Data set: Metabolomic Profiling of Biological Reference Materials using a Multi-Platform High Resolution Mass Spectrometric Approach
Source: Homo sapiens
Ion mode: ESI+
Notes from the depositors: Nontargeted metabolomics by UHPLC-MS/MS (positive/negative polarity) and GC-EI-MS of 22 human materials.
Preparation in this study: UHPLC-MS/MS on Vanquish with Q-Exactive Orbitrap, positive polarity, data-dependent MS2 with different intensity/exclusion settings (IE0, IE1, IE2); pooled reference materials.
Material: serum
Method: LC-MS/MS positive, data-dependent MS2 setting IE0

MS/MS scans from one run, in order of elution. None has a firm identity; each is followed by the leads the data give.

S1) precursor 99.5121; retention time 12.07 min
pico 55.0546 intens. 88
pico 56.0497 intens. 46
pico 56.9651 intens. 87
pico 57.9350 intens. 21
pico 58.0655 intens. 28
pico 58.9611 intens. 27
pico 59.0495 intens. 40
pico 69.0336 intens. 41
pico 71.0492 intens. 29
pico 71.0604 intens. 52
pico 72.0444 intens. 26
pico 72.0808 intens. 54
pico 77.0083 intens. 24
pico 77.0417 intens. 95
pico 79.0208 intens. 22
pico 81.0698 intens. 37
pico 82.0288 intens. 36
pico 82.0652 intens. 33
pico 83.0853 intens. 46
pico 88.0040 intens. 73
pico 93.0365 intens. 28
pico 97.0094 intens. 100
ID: No confident match or formula.

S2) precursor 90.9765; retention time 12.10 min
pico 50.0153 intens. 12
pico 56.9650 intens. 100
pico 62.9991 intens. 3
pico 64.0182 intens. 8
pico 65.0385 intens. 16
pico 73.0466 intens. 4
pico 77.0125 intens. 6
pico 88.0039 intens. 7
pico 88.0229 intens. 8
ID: Unknown.

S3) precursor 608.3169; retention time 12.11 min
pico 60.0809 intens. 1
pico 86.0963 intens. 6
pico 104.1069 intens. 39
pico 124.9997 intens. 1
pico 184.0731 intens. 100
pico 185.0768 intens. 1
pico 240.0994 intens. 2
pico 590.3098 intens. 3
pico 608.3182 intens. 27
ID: Ion formula probably C28H51NO11P+. This ion alone may not settle the call.
Annotated peaks: 608.3182 precursor; 184.0731 C5H15NO4P+; 104.1069 C5H14NO+; 86.0963 C5H12N+

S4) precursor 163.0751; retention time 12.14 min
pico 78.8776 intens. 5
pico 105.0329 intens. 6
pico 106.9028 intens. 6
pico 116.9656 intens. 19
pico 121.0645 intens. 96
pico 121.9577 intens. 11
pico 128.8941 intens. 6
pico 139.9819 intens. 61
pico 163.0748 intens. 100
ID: Likely formula C10H10O2 ([M+H]+, ion C10H11O2+). A better scan would help confirm this.
Possible structures for C10H10O2 [M+H]+ (probability): 1,4-Diacetylbenzene, CC(=O)c1ccc(C(C)=O)cc1: 0.22; 6-hydroxy-7-methyl-2,3-dihydroinden-1-one, Cc1c(O)ccc2c1C(=O)CC2: 0.05; 5,6-bis(ethenyl)-4-methylidenepyran-2-one, C=CC1=C(C=C)C(=C)CC(=O)O1: 0.04; other: 0.69
Annotated peaks: 163.0748 precursor; 121.0645 C8H9O+ (loss of C2H2O); 105.0329 C7H5O+ (loss of C3H6O)

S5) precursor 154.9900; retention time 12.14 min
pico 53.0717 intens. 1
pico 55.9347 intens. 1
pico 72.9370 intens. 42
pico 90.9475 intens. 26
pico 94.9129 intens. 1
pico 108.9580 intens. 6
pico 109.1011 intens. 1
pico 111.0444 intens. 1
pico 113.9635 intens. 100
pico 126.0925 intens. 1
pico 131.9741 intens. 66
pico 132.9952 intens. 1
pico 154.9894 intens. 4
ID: Likely inorganic or metal-containing ion.

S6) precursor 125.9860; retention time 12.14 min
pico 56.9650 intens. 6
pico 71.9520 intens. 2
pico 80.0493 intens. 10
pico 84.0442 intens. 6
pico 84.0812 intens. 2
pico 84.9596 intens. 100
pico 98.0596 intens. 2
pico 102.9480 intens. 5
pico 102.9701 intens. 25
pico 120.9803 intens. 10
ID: Likely calcium adduct ion: CaC3H4NO2+.

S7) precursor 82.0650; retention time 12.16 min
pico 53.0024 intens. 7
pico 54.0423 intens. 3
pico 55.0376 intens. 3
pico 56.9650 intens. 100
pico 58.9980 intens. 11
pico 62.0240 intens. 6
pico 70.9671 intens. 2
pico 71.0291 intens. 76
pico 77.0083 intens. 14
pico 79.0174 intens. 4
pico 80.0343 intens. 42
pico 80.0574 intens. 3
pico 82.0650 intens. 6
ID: Composition C5H8N+; not identified further. This ion alone may not settle the call. Some main peaks are unassigned, so the spectrum may be mixed.

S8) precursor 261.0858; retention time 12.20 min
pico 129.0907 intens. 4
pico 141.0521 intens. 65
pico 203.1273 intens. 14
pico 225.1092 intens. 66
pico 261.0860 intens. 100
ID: Likely formula C10H19ClO4 ([M+Na]+, ion C10H19ClNaO4+).
Annotated peaks: 261.0860 precursor; 225.1092 C10H18NaO4+ (loss of HCl); 203.1273 C10H19O4+ (loss of ClNa); 141.0521 C5H10NaO3+; 129.0907 C7H13O2+
